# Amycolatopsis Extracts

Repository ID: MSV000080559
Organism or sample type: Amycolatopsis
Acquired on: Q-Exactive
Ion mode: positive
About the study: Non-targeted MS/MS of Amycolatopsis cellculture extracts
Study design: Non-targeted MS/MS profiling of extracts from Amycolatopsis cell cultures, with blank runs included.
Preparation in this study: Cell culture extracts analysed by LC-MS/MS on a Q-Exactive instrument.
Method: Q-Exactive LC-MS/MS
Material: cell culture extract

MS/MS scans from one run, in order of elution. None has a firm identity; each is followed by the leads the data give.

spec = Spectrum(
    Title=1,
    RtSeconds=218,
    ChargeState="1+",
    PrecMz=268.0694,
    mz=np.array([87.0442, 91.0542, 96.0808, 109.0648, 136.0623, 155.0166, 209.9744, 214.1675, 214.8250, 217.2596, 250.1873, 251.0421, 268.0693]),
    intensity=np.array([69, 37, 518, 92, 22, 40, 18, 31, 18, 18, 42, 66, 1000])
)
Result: The ion is C12H11N3NaO3+. This ion alone may not settle the call.

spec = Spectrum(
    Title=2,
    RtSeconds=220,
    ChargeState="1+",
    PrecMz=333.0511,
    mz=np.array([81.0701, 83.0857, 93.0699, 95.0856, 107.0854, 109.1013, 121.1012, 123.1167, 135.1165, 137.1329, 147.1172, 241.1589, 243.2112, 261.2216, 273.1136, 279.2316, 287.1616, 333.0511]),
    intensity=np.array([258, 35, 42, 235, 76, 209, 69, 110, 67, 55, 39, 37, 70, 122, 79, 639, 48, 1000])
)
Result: By mass alone: 123.1167 C9H15+, 121.1012 C9H13+, 109.1013 C8H13+, 107.0854 C8H11+, 95.0856 C7H11+, 93.0699 C7H9+, 83.0857 C6H11+, 81.0701 C6H9+.

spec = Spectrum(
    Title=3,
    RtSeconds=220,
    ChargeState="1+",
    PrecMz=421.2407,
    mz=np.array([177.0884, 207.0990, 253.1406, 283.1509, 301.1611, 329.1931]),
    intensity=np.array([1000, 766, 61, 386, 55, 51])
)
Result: [M+H]+ of C16H32N6O7, probably COCOCN(COC)c1nc(N(COC)COC)nc(N(COC)COC)n1. Likely class: Organonitrogen compounds. (p = 0.76).
Chance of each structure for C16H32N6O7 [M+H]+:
  COCOCN(COC)c1nc(N(COC)COC)nc(N(COC)COC)n1: 0.76
  not listed: 0.24
Peak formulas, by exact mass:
  m/z 177.0884 C7H9N6+
  m/z 207.0990 C8H11N6O+
  m/z 253.1406 C9H21N2O6+
  m/z 283.1509 C10H23N2O7+
  m/z 301.1611 C11H21N6O4+
  m/z 329.1931 C13H25N6O4+ (C3H8O3 lost)

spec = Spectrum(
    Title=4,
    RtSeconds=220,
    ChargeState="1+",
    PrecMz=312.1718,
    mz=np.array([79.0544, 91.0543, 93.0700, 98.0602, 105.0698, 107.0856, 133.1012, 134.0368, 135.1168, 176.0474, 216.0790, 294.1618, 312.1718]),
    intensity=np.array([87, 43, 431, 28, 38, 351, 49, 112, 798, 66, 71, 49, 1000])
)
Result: By mass alone: 135.1168 C10H15+, 133.1012 C10H13+, 107.0856 C8H11+, 93.0700 C7H9+, 91.0543 C7H7+, 79.0544 C6H7+. Formula candidates: C17H27ClNO2+ (98% of fragment height).

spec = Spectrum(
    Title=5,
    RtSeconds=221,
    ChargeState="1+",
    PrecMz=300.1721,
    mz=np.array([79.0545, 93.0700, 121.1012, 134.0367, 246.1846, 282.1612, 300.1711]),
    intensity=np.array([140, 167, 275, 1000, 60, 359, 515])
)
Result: Tentative composition C20H23NNa+. This ion alone may not settle the call.

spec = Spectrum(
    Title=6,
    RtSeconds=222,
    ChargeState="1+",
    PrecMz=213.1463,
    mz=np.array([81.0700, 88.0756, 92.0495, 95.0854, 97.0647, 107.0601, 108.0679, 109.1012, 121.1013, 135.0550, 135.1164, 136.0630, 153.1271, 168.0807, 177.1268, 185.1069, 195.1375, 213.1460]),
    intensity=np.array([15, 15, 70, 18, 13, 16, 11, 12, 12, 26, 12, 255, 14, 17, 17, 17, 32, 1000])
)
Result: The ion is C10H22NaO3+. This ion alone may not settle the call.

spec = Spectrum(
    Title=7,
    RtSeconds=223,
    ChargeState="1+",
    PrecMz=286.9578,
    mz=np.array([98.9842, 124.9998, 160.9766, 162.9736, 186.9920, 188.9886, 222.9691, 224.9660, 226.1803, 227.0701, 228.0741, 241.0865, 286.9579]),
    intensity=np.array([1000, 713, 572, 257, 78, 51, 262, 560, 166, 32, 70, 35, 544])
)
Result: [M+H]+ of C6H12Cl3O4P; best candidate, uncertain: Tris(2-chloroethyl) phosphate, O=P(OCCCl)(OCCCl)OCCCl. The selected precursor is its M+2 isotope peak. (p = 0.69)

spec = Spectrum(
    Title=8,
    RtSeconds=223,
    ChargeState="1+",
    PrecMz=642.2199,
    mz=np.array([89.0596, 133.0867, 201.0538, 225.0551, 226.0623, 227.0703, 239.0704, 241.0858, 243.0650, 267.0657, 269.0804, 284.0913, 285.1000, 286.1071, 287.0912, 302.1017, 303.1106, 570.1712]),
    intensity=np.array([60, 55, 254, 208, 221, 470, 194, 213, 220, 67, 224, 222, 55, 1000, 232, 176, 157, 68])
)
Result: By mass alone: 133.0867 C6H13O3+, 89.0596 C4H9O2+. Formula candidates: C32H36NO13+ (97% of fragment height).
